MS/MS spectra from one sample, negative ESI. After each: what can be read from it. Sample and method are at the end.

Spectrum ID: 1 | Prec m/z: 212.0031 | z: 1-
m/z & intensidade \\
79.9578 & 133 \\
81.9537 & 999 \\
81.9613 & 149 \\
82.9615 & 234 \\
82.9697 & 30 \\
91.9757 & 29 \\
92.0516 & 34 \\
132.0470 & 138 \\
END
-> Reads as inorganic or metal-containing ion. Confidence 0.80. RT 4.8 min. CE 53.

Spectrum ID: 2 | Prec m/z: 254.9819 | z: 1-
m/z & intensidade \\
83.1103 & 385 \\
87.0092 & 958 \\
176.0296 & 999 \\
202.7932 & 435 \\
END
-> Ion formula C6H7O9S-; adduct and structure open. A better scan would help confirm this. Some main peaks are unassigned, so the spectrum may be mixed. RT 4.8 min. CE 53.

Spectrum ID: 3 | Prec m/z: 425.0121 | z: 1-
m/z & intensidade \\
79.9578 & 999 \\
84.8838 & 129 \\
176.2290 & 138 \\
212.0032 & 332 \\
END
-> Ion formula probably C16H13N2O8S2-. A better scan would help confirm this. Confidence 0.82. RT 4.9 min. CE 53.
Peak assignments: 212.0032 C8H6NO4S-

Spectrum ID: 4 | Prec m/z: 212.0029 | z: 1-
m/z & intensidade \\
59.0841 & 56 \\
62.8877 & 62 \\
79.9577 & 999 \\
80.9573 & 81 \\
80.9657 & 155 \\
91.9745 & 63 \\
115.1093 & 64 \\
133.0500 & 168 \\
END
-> Reads as inorganic or metal-containing ion. Confidence 0.80. RT 5.0 min. CE 53.

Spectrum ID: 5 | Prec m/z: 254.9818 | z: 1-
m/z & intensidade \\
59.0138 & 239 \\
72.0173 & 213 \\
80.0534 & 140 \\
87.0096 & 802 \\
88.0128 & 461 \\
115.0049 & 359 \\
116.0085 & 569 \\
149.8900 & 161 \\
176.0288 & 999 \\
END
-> Ion formula probably C6H7O9S-. Some main peaks are unassigned, so the spectrum may be mixed. RT 5.2 min. CE 53.

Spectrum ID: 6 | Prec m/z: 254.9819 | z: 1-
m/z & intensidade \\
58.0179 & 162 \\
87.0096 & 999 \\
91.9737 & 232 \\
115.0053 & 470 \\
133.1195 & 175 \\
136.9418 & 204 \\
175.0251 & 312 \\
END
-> Ion C6H7O9S-, likely [M-H]- of C6H8O9S; structure open. A better scan would help confirm this. Confidence 0.89. RT 5.3 min. CE 53.
Ranked candidates for C6H8O9S [M-H]-: 35% ascorbic acid 2-sulfate, O=C1OC(C(O)CO)C(O)=C1OS(=O)(=O)O; 17% Ascorbic acid 3-sulfate, O=C1OC(C(O)CO)C(OS(=O)(=O)O)=C1O; 48% something else
Peak assignments: 175.0251 C6H7O6- loss of SO3; 87.0096 C3H3O3-

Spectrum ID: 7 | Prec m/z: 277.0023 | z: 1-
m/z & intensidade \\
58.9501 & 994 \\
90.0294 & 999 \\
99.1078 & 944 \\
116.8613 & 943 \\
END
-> Ion formula probably C9H9O8S-. A better scan would help confirm this. Some main peaks are unassigned, so the spectrum may be mixed. RT 5.3 min. CE 53.

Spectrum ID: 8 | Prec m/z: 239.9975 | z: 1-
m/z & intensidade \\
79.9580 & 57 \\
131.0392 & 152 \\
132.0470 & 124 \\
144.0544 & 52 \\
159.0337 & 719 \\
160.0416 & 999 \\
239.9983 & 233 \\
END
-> Ion formula probably C9H6NO5S-. Confidence 0.81. RT 5.4 min. CE 53.
Peak assignments: 239.9983 C9H6NO5S- precursor; 160.0416 C9H6NO2- loss of SO3; 159.0337 C9H5NO2-•

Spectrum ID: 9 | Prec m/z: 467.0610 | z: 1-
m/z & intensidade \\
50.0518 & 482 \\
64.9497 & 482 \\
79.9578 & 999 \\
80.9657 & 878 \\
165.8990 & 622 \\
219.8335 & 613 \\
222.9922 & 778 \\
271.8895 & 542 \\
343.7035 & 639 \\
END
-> Reads as inorganic or metal-containing ion. Confidence 0.65. RT 5.4 min. CE 53.

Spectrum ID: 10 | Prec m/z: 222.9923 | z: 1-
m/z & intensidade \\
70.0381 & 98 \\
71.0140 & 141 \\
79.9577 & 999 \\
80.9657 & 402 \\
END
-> Reads as inorganic or metal-containing ion. Confidence 0.80. RT 5.5 min. CE 53.

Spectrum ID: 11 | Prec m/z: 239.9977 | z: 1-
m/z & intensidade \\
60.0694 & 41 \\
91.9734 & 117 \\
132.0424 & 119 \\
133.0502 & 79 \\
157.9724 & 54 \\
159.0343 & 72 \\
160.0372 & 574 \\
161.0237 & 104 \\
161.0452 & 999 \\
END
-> Ion formula probably C9H6NO5S-. A better scan would help confirm this. Some main peaks are unassigned, so the spectrum may be mixed. RT 5.6 min. CE 53.

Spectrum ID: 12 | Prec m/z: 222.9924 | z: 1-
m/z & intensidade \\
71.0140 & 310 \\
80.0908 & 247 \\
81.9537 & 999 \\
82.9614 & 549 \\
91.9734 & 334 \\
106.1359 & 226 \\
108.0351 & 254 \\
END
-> Reads as inorganic or metal-containing ion. A better scan would help confirm this. Confidence 0.78. RT 5.6 min. CE 53.

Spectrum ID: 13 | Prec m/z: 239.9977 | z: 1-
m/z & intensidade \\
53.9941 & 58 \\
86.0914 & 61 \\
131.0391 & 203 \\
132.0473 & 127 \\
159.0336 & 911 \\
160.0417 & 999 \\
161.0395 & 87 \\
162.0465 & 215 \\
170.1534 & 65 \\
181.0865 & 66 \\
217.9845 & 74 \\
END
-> Ion formula probably C9H6NO5S-. Confidence 0.81. RT 5.7 min. CE 53.
Peak assignments: 160.0417 C9H6NO2- loss of SO3; 159.0336 C9H5NO2-•; 131.0391 C8H5NO-•

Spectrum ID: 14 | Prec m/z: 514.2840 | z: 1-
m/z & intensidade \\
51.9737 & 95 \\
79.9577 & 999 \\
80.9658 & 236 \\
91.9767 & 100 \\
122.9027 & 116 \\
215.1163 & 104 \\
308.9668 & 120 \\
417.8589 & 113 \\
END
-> [M-H]- of C26H45NO7S; probably Taurocholic acid, CC(CCC(=O)NCCS(=O)(=O)O)C1CCC2C3C(O)CC4CC(O)CCC4(C)C3CC(O)C12C or a near isomer. Likely class: Steroids and steroid derivatives. Confidence 0.78. RT 5.8 min. CE 53.
Ranked candidates for C26H45NO7S [M-H]-: 13% Taurocholic acid, CC(CCC(=O)NCCS(=O)(=O)O)C1CCC2C3C(O)CC4CC(O)CCC4(C)C3CC(O)C12C; 10% taurohyocholic acid, CC(CCC(=O)NCCS(=O)(=O)O)C1CCC2C3C(O)C(O)C4CC(O)CCC4(C)C3CCC12C; 8% CC(CCC(=O)NCCS(=O)(=O)O)C1CCC2C3(O)CCC4CC(O)CCC4(C)C3CC(O)C12C; 7% CC(CCC(=O)C(CN)S(=O)(=O)O)C1CCC2C3C(O)CC4CC(O)CCC4(C)C3CC(O)C12C; 6% CC(CCC(=O)NCCS(=O)(=O)O)C1C(O)CC2C3C(O)CC4CC(O)CCC4(C)C3CCC21C; 56% something else
Peak assignments: 80.9658 HO3S-

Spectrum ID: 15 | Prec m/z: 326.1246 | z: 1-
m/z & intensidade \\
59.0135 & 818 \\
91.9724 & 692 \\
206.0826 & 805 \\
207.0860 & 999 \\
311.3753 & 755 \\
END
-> Ion formula probably C15H20NO7-. A better scan would help confirm this. RT 5.8 min. CE 53.

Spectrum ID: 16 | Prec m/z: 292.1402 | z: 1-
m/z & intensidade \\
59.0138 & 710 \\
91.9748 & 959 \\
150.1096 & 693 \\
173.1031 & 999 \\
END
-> Ion formula probably C12H22NO7-. A better scan would help confirm this. RT 5.8 min. CE 53.

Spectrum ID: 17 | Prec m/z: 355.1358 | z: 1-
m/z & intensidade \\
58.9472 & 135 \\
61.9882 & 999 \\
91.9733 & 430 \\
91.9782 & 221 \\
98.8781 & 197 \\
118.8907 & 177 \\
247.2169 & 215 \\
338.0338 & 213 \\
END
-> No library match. Formula candidates: C13H27N2O5S2-, score 0.36. RT 6.1 min. CE 53.

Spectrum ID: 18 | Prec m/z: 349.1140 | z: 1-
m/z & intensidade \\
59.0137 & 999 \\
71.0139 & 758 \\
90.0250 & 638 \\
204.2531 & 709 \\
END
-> Ion formula probably C14H21O10-. A better scan would help confirm this. Confidence 0.80. RT 6.2 min. CE 53.
Ranked candidates for C14H22O10 [M-H]-: 17% CC(=O)OCC1OC=CC(OC2OC(CO)C(O)C(O)C2O)C1O; 83% something else
Peak assignments: 71.0139 C3H3O2-; 59.0137 C2H3O2-

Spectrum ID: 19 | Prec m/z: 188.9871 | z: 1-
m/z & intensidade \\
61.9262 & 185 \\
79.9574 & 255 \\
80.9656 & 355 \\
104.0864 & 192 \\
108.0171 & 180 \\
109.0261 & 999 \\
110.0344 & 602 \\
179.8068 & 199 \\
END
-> Ion C6H5O5S-, likely [M-H]- of C6H6O5S; structure open. Some main peaks are unassigned, so the spectrum may be mixed. RT 6.4 min. CE 53.

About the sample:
Source: Rattus norvegicus
MS platform: Thermo Q Exactive Orbitrap
Preparation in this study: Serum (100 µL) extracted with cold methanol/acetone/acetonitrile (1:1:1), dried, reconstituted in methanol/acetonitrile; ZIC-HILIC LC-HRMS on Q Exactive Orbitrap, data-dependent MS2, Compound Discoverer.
Health: control (group housed)
Dose: 15 mg/kg/day
Treatment: fluoxetine
Time: 3 weeks treatment
Material: serum
Dataset: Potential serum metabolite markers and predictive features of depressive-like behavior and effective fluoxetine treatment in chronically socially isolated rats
